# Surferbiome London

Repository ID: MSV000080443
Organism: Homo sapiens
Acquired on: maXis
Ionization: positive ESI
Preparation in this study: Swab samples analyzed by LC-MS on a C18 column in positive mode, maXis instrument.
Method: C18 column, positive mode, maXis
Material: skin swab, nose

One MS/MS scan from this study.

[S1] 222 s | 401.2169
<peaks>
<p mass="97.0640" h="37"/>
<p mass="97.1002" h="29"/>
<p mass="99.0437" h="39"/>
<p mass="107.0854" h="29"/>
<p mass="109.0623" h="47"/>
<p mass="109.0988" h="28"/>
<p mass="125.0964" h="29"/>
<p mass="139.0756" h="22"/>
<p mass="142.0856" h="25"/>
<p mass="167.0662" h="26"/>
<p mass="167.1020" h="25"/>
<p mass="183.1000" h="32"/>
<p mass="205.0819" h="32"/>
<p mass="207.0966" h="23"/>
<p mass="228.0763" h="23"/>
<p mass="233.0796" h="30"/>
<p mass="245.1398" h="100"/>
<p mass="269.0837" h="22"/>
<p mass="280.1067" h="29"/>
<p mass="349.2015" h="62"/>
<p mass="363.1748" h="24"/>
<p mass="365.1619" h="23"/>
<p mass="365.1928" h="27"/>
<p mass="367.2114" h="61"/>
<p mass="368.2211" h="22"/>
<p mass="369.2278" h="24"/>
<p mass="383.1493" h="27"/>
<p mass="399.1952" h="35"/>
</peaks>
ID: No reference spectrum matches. No formula scored well. Neutral losses: 2 H2O to 365.1928. Small ions: 139.0756 C8H11O2+, 125.0964 C8H13O+, 107.0854 C8H11+, 97.1002 C7H13+.
